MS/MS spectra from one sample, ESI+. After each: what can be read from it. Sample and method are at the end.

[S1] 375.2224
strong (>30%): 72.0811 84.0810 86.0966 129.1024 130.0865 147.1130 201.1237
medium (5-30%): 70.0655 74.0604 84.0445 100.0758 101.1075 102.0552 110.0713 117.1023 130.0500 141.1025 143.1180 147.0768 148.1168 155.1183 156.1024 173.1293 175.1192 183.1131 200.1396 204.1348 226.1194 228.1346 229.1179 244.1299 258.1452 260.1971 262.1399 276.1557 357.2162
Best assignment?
By mass alone: 156.1024 C8H14NO2+, 155.1183 C8H15N2O+, 147.1130 C6H15N2O2+, 147.0768 C5H11N2O3+, 143.1180 C7H15N2O+, 141.1025 C7H13N2O+, 130.0865 C6H12NO2+, 130.0500 C5H8NO3+, 117.1023 C5H13N2O+, 110.0713 C5H8N3+, 102.0552 C4H8NO2+, 101.1075 C5H13N2+, 100.0758 C5H10NO+, 86.0966 C5H12N+, 84.0810 C5H10N+, 84.0445 C4H6NO+, 74.0604 C3H8NO+, 72.0811 C4H10N+, 70.0655 C4H8N+. It comes off at 17 s.

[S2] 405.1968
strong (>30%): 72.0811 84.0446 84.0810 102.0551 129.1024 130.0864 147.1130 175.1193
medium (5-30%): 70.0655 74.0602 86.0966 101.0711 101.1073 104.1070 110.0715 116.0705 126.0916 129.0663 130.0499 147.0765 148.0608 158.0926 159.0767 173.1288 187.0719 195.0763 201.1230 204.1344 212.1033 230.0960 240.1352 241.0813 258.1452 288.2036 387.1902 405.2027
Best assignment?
Likely formula C16H28N4O8 ([M+H]+, ion C16H29N4O8+). A better scan would help confirm this. (p = 0.81). It comes off at 19 s.
Assigned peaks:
  m/z 70.0655 C4H8N+
  m/z 72.0811 C4H10N+
  m/z 74.0602 C3H8NO+
  m/z 84.0446 C4H6NO+
  m/z 84.0810 C5H10N+
  m/z 86.0966 C5H12N+
  m/z 101.0711 C4H9N2O+
  m/z 101.1073 C5H13N2+
  m/z 102.0551 C4H8NO2+
  m/z 104.1070 C5H14NO+
  m/z 110.0715 C5H8N3+
  m/z 116.0705 C5H10NO2+
  m/z 126.0916 C7H12NO+
  m/z 129.0663 C5H9N2O2+
  m/z 130.0499 C5H8NO3+
  m/z 130.0864 C6H12NO2+
  m/z 147.0765 C5H11N2O3+
  m/z 147.1130 C6H15N2O2+
  m/z 148.0608 C5H10NO4+
  m/z 158.0926 C6H12N3O2+
  m/z 159.0767 C6H11N2O3+
  m/z 173.1288 C8H17N2O2+
  m/z 175.1193 C6H15N4O2+
  m/z 187.0719 C7H11N2O4+
  m/z 195.0763 C9H11N2O3+
  m/z 201.1230 C9H17N2O3+
  m/z 204.1344 C8H18N3O3+
  m/z 212.1033 C9H14N3O3+
  m/z 240.1352 C11H18N3O3+
  m/z 241.0813 C10H13N2O5+
  m/z 258.1452 C11H20N3O4+
  m/z 405.2027 precursor

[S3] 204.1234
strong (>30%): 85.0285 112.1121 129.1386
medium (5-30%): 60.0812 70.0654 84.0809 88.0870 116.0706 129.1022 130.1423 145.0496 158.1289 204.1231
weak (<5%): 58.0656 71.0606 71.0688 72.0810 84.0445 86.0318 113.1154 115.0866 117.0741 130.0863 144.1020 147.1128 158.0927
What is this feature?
[M]+ of C9H18NO4; a weak lead is Acetylcarnitine, CC(=O)OC(CC(=O)O)C[N+](C)(C)C or something close to it. (p = 0.68). It comes off at 17 s.
Ranked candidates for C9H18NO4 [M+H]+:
  Acetylcarnitine, CC(=O)OC(CC(=O)O)C[N+](C)(C)C (0.30)
  not listed (0.70)
Assigned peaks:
  m/z 60.0812 C3H10N+
  m/z 70.0654 C4H8N+
  m/z 72.0810 C4H10N+
  m/z 84.0809 C5H10N+
  m/z 85.0285 C4H5O2+
  m/z 112.1121 C7H14N+ loss of C2H4O4
  m/z 116.0706 C5H10NO2+ loss of C4H8O2
  m/z 145.0496 C6H9O4+ loss of C3H9N
  m/z 204.1231 precursor

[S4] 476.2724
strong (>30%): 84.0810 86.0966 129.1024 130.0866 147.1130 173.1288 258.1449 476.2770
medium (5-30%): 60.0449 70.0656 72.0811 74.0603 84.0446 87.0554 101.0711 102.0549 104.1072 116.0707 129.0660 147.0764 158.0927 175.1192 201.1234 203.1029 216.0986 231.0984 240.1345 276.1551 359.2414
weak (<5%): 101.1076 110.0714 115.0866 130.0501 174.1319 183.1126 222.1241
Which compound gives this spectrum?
By mass alone: 173.1288 C8H17N2O2+, 158.0927 C6H12N3O2+, 147.1130 C6H15N2O2+, 147.0764 C5H11N2O3+, 130.0866 C6H12NO2+, 129.0660 C5H9N2O2+, 116.0707 C5H10NO2+, 104.1072 C5H14NO+, 102.0549 C4H8NO2+, 101.0711 C4H9N2O+, 87.0554 C3H7N2O+, 86.0966 C5H12N+, 84.0810 C5H10N+, 84.0446 C4H6NO+, 74.0603 C3H8NO+, 72.0811 C4H10N+, 70.0656 C4H8N+, 60.0449 C2H6NO+. Ranked ion formulas (unconfirmed): C20H38N5O8+, score 0.10. It comes off at 18 s.

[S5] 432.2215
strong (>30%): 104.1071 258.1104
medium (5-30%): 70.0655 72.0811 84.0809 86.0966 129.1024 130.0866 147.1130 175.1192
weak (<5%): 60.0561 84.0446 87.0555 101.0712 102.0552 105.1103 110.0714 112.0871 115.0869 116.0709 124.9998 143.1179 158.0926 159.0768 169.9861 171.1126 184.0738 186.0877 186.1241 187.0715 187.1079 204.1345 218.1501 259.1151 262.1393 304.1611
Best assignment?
By mass alone: 147.1130 C6H15N2O2+, 130.0866 C6H12NO2+, 104.1071 C5H14NO+, 86.0966 C5H12N+, 84.0809 C5H10N+, 72.0811 C4H10N+, 70.0655 C4H8N+. It comes off at 17 s.

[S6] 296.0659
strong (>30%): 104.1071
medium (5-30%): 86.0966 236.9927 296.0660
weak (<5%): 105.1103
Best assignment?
Likely Glycero-3-phosphocholine, C[N+](C)(C)CCOP(=O)([O-])OCC(O)CO (C8H20NO6P, [M+K]+). Class: Glycerophospholipids. (p = 0.87). It comes off at 15 s.
Ranked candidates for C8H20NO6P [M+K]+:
  Glycero-3-phosphocholine, C[N+](C)(C)CCOP(=O)([O-])OCC(O)CO (0.87)
  not listed (0.13)
Assigned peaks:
  m/z 86.0966 C5H12N+
  m/z 104.1071 C5H14NO+ choline
  m/z 236.9927 C5H11KO6P+ loss of C3H9N
  m/z 296.0660 precursor

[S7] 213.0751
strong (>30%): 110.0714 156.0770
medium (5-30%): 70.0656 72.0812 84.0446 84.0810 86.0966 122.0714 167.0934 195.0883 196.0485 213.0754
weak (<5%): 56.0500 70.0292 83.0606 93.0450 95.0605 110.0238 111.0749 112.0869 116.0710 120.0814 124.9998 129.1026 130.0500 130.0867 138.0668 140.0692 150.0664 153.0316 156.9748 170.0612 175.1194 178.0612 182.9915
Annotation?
[M+K]+ of C6H14N4O2; a weak lead is Arginine, NC(N)=NCCCC(N)C(=O)O or something close to it. Class: Carboxylic acids and derivatives. (p = 0.58). It comes off at 15 s.
Ranked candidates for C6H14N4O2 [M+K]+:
  Arginine, NC(N)=NCCCC(N)C(=O)O (0.34)
  not listed (0.66)
Assigned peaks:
  m/z 70.0656 C4H8N+
  m/z 72.0812 C4H10N+
  m/z 83.0606 C4H7N2+
  m/z 84.0446 C4H6NO+
  m/z 84.0810 C5H10N+
  m/z 86.0966 C5H12N+
  m/z 110.0714 C5H8N3+
  m/z 122.0714 C6H8N3+ loss of H6KNO2
  m/z 156.0770 C6H10N3O2+ loss of H4KN
  m/z 196.0485 C6H11KN3O2+ loss of NH3
  m/z 213.0754 precursor

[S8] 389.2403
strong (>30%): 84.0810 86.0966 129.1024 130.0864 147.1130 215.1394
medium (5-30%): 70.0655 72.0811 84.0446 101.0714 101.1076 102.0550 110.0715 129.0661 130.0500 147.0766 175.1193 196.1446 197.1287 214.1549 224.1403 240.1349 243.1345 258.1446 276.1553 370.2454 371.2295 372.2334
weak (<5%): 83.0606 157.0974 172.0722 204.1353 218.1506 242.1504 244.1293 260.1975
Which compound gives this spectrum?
[M+H]+ of C17H32N4O6; a weak lead is glutamylleucyllysine, CC(C)CC(NC(=O)C(N)CCC(=O)O)C(=O)NC(CCCCN)C(=O)O or something close to it. Class: Polypeptides. (p = 0.52). It comes off at 18 s.
Ranked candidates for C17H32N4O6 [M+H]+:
  glutamylleucyllysine, CC(C)CC(NC(=O)C(N)CCC(=O)O)C(=O)NC(CCCCN)C(=O)O (0.21)
  leucylglutamyllysine, CC(C)CC(N)C(=O)NC(CCC(=O)O)C(=O)NC(CCCCN)C(=O)O (0.09)
  glutamylisoleucyllysine, CCC(C)C(NC(=O)C(N)CCC(=O)O)C(=O)NC(CCCCN)C(=O)O (0.06)
  IEK, CCC(C)C(N)C(=O)NC(CCC(=O)O)C(=O)NC(CCCCN)C(=O)O (0.04)
  not listed (0.60)
Assigned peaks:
  m/z 70.0655 C4H8N+
  m/z 72.0811 C4H10N+
  m/z 83.0606 C4H7N2+
  m/z 84.0446 C4H6NO+
  m/z 84.0810 C5H10N+
  m/z 86.0966 C5H12N+
  m/z 101.0714 C4H9N2O+
  m/z 101.1076 C5H13N2+
  m/z 102.0550 C4H8NO2+
  m/z 110.0715 C5H8N3+
  m/z 129.0661 C5H9N2O2+
  m/z 130.0500 C5H8NO3+
  m/z 130.0864 C6H12NO2+
  m/z 147.0766 C5H11N2O3+
  m/z 147.1130 C6H15N2O2+
  m/z 157.0974 C7H13N2O2+
  m/z 172.0722 C6H10N3O3+
  m/z 175.1193 C6H15N4O2+
  m/z 196.1446 C10H18N3O+
  m/z 197.1287 C10H17N2O2+
  m/z 214.1549 C10H20N3O2+
  m/z 215.1394 C10H19N2O3+
  m/z 218.1506 C9H20N3O3+
  m/z 224.1403 C11H18N3O2+
  m/z 240.1349 C11H18N3O3+
  m/z 242.1504 C11H20N3O3+
  m/z 243.1345 C11H19N2O4+
  m/z 244.1293 C10H18N3O4+
  m/z 258.1446 C11H20N3O4+
  m/z 260.1975 C12H26N3O3+
  m/z 276.1553 C11H22N3O5+
  m/z 371.2295 C17H31N4O5+ loss of H2O

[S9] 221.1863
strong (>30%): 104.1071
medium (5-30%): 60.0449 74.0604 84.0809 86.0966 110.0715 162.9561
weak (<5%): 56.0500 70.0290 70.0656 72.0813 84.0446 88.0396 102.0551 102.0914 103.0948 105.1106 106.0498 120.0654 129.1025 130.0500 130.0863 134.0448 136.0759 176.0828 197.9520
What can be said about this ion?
By mass alone: 104.1071 C5H14NO+, 86.0966 C5H12N+, 74.0604 C3H8NO+, 60.0449 C2H6NO+. Ranked ion formulas (unconfirmed): C10H25N2O3+, score 0.36. It comes off at 16 s.

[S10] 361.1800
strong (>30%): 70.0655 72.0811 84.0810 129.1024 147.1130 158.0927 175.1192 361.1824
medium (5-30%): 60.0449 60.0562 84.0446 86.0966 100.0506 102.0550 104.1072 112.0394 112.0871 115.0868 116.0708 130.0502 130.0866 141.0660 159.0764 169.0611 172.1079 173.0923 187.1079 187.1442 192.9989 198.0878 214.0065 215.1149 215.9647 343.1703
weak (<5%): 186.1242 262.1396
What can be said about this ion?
Mass differences fit H2O to 343.1703. By mass alone: 173.0923 C7H13N2O3+, 172.1079 C7H14N3O2+, 169.0611 C7H9N2O3+, 159.0764 C6H11N2O3+, 158.0927 C6H12N3O2+, 147.1130 C6H15N2O2+, 141.0660 C6H9N2O2+, 130.0866 C6H12NO2+, 130.0502 C5H8NO3+, 116.0708 C5H10NO2+, 115.0868 C5H11N2O+, 112.0871 C5H10N3+, 112.0394 C5H6NO2+, 104.1072 C5H14NO+, 102.0550 C4H8NO2+, 100.0506 C3H6N3O+, 86.0966 C5H12N+, 84.0810 C5H10N+, 84.0446 C4H6NO+, 72.0811 C4H10N+, 70.0655 C4H8N+, 60.0449 C2H6NO+. It comes off at 16 s.

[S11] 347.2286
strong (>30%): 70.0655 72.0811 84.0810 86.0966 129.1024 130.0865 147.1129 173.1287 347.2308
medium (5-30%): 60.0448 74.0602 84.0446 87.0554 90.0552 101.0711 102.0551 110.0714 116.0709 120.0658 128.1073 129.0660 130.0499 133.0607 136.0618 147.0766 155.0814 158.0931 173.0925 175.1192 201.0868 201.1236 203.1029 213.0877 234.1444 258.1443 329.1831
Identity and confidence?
[M+H]+ of C15H30N4O5; a weak lead is serylisoleucyllysine, CCC(C)C(NC(=O)C(N)CO)C(=O)NC(CCCCN)C(=O)O or something close to it. Class: Polypeptides. (p = 0.52). It comes off at 19 s.
Ranked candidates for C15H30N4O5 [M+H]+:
  isoleucylseryllysine, CCC(C)C(N)C(=O)NC(CO)C(=O)NC(CCCCN)C(=O)O (0.13)
  Leu-Ser-Lys, CC(C)CC(N)C(=O)NC(CO)C(=O)NC(CCCCN)C(=O)O (0.09)
  serylisoleucyllysine, CCC(C)C(NC(=O)C(N)CO)C(=O)NC(CCCCN)C(=O)O (0.06)
  serylleucyllysine, CC(C)CC(NC(=O)C(N)CO)C(=O)NC(CCCCN)C(=O)O (0.05)
  not listed (0.67)
Assigned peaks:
  m/z 60.0448 C2H6NO+
  m/z 70.0655 C4H8N+
  m/z 72.0811 C4H10N+
  m/z 74.0602 C3H8NO+
  m/z 84.0446 C4H6NO+
  m/z 84.0810 C5H10N+
  m/z 86.0966 C5H12N+
  m/z 87.0554 C3H7N2O+
  m/z 90.0552 C3H8NO2+
  m/z 101.0711 C4H9N2O+
  m/z 102.0551 C4H8NO2+
  m/z 110.0714 C5H8N3+
  m/z 116.0709 C5H10NO2+
  m/z 120.0658 C4H10NO3+
  m/z 128.1073 C7H14NO+
  m/z 129.0660 C5H9N2O2+
  m/z 130.0499 C5H8NO3+
  m/z 130.0865 C6H12NO2+
  m/z 133.0607 C4H9N2O3+
  m/z 147.0766 C5H11N2O3+
  m/z 147.1129 C6H15N2O2+
  m/z 155.0814 C7H11N2O2+
  m/z 158.0931 C6H12N3O2+
  m/z 173.0925 C7H13N2O3+
  m/z 173.1287 C8H17N2O2+
  m/z 175.1192 C6H15N4O2+
  m/z 201.0868 C8H13N2O4+
  m/z 201.1236 C9H17N2O3+
  m/z 203.1029 C8H15N2O4+
  m/z 234.1444 C9H20N3O4+
  m/z 258.1443 C11H20N3O4+ loss of C4H11NO
  m/z 347.2308 precursor

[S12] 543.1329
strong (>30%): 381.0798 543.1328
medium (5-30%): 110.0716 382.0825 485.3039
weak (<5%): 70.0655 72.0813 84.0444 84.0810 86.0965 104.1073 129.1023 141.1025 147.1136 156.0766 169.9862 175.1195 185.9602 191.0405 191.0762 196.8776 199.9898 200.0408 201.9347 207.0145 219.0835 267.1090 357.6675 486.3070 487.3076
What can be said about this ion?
Likely formula C21H28O15 ([M+Na]+, ion C21H28NaO15+). A better scan would help confirm this. (p = 0.88). It comes off at 15 s.
Assigned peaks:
  m/z 381.0798 C15H18NaO10+
  m/z 543.1328 precursor

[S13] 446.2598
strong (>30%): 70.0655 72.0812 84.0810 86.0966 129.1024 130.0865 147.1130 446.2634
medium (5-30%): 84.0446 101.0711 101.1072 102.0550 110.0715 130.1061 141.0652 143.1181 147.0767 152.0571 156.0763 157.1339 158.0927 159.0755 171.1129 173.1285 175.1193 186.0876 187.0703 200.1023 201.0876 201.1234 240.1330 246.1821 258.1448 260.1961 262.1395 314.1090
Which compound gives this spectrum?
Likely formula C19H35N5O7 ([M+H]+, ion C19H36N5O7+). (p = 0.90). It comes off at 21 s.
Assigned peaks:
  m/z 70.0655 C4H8N+
  m/z 72.0812 C4H10N+
  m/z 84.0446 C4H6NO+
  m/z 84.0810 C5H10N+
  m/z 86.0966 C5H12N+
  m/z 101.0711 C4H9N2O+
  m/z 101.1072 C5H13N2+
  m/z 102.0550 C4H8NO2+
  m/z 110.0715 C5H8N3+
  m/z 130.0865 C6H12NO2+
  m/z 141.0652 C6H9N2O2+
  m/z 143.1181 C7H15N2O+
  m/z 147.0767 C5H11N2O3+
  m/z 147.1130 C6H15N2O2+
  m/z 152.0571 C5H6N5O+
  m/z 156.0763 C6H10N3O2+
  m/z 157.1339 C8H17N2O+
  m/z 158.0927 C6H12N3O2+
  m/z 171.1129 C8H15N2O2+
  m/z 173.1285 C8H17N2O2+
  m/z 175.1193 C6H15N4O2+
  m/z 186.0876 C7H12N3O3+
  m/z 201.0876 C8H13N2O4+
  m/z 201.1234 C9H17N2O3+
  m/z 246.1821 C11H24N3O3+
  m/z 258.1448 C11H20N3O4+
  m/z 260.1961 C12H26N3O3+
  m/z 262.1395 C10H20N3O5+
  m/z 446.2634 precursor

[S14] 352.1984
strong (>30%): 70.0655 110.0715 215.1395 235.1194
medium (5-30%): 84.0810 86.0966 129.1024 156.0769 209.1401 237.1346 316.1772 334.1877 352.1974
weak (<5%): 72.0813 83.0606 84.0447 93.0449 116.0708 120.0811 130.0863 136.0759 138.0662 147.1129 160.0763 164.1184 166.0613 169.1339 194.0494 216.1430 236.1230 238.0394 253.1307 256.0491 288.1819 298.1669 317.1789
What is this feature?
[M+H]+ of C16H25N5O4; a weak lead is CC(C)C(NC(=O)C1CCCN1C(=O)C(N)Cc1cnc[nH]1)C(=O)O or something close to it. (p = 0.51). It comes off at 21 s.
Ranked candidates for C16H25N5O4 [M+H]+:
  CC(C)C(NC(=O)C1CCCN1C(=O)C(N)Cc1cnc[nH]1)C(=O)O (0.35)
  CC(C)C(NC(=O)C(Cc1cnc[nH]1)NC(=O)C1CCCN1)C(=O)O (0.08)
  not listed (0.57)
Assigned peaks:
  m/z 70.0655 C4H8N+
  m/z 84.0810 C5H10N+
  m/z 86.0966 C5H12N+
  m/z 110.0715 C5H8N3+
  m/z 156.0769 C6H10N3O2+
  m/z 166.0613 C7H8N3O2+
  m/z 209.1401 C10H17N4O+
  m/z 215.1395 C10H19N2O3+
  m/z 235.1194 C11H15N4O2+
  m/z 237.1346 C11H17N4O2+
  m/z 316.1772 C16H22N5O2+ loss of 2 H2O
  m/z 334.1877 C16H24N5O3+ loss of H2O
  m/z 352.1974 precursor

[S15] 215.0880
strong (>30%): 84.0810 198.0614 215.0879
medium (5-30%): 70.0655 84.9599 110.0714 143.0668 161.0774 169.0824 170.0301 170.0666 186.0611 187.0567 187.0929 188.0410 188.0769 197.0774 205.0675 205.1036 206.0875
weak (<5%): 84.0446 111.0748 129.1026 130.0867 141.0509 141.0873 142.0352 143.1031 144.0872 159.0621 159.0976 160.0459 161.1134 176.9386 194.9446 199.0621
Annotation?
Mass differences fit NH3 to 198.0614, H2O to 197.0774, CO to 187.0929, C2H4 to 187.0567. It comes off at 13 s.

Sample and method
Source: Mus musculus
Mass spectrometer: Q Exactive
Study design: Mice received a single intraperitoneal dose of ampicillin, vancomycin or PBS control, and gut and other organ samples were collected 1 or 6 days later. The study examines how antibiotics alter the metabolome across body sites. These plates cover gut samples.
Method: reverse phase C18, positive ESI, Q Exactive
Material: ileum
Extract: methanol-water (1:1)
Data set: ABX 3D Mouse Plates 1-16
Tags: 3DMouse
